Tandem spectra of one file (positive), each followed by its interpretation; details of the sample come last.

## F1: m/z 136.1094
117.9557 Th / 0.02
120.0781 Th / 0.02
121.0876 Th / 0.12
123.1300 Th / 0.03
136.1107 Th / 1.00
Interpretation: Tentative composition C9H14N+. tR 8.1 min.
Peak assignments: 121.0876 C8H11N+• | 136.1107 precursor

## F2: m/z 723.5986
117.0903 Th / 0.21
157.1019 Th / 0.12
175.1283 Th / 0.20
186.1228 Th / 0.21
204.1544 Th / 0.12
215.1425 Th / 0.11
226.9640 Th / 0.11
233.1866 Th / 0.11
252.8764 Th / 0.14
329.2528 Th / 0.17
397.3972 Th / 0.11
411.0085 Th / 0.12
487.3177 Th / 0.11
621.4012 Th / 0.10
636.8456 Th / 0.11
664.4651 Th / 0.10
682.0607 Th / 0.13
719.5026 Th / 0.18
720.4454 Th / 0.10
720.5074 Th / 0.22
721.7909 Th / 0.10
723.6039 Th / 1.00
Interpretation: Tentative composition C44H80N2NaO4+. Another ion of the same compound would help confirm this. tR 8.2 min.

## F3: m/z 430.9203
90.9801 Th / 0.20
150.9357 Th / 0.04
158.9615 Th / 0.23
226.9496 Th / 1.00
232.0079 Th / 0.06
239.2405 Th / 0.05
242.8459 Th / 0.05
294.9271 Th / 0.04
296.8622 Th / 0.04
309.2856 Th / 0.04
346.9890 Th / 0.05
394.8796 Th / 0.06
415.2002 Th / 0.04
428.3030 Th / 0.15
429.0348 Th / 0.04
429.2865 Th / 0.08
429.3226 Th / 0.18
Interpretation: Likely inorganic or metal-containing ion. tR 8.2 min.

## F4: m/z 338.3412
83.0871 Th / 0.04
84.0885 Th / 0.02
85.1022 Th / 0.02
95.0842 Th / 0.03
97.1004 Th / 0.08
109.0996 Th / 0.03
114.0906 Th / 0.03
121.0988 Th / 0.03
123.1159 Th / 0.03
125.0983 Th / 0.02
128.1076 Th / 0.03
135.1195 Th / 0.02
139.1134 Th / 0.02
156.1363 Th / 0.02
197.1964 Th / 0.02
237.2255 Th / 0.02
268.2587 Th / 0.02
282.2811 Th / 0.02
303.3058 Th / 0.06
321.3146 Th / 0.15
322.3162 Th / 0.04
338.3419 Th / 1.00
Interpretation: Probably FA 22:1 amide, C22H43NO, as [M+H]+. This scan alone may not settle the call. tR 8.3 min.
Peak assignments: 97.1004 C7H13+ | 114.0906 C6H12NO+ | 123.1159 C9H15+ | 128.1076 C7H14NO+ | 303.3058 C22H39+ (loss of H2O + NH3) | 321.3146 C22H41O+ (loss of NH3) | 338.3419 precursor

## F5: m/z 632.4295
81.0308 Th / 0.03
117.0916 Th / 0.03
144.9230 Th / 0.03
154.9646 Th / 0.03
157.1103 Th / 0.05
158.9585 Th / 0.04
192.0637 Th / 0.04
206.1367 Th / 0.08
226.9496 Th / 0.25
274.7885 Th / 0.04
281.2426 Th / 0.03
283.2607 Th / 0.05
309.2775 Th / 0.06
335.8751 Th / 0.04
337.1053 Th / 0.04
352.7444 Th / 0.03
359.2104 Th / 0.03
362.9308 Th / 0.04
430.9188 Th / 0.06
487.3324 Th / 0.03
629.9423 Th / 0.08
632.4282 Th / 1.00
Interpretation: Tentative composition C33H63NO8P+. This scan alone may not settle the call. tR 8.3 min.

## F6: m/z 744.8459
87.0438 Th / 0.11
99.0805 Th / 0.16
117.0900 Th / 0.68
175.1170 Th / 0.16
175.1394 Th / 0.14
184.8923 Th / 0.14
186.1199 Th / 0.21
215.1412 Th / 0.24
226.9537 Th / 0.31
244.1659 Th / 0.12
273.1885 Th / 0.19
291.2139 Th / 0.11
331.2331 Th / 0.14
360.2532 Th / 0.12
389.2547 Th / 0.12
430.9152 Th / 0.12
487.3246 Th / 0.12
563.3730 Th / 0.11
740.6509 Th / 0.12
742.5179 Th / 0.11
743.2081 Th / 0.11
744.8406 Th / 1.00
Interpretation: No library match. No confident formula. Small ions: 99.0805 C6H11O+, 87.0438 C4H7O2+. tR 8.4 min.

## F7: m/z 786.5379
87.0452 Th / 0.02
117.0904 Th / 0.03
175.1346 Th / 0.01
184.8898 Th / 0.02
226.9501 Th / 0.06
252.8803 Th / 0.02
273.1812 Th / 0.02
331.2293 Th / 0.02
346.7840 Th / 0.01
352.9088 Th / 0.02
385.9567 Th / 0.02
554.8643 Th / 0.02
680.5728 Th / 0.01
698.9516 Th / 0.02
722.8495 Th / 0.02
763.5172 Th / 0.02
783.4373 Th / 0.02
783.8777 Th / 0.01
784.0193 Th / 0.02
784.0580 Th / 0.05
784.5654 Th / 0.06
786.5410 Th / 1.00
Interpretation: Tentative composition C46H77NO7P+. This scan alone may not settle the call. tR 8.5 min.

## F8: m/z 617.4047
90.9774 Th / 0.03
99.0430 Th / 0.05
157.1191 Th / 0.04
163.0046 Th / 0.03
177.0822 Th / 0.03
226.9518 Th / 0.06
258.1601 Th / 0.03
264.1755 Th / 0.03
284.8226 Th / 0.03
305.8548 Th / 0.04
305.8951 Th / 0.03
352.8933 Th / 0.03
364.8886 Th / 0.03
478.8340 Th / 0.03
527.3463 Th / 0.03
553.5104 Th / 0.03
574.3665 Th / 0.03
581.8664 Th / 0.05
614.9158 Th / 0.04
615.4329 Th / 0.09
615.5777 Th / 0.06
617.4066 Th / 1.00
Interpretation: Tentative composition C36H57O8+. This scan alone may not settle the call. tR 8.5 min.

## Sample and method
Instrument: maXis
This injection: run type: blank
Title: Danone fermentation study
Keywords: fecal, fermentation, fermented foods
MassIVE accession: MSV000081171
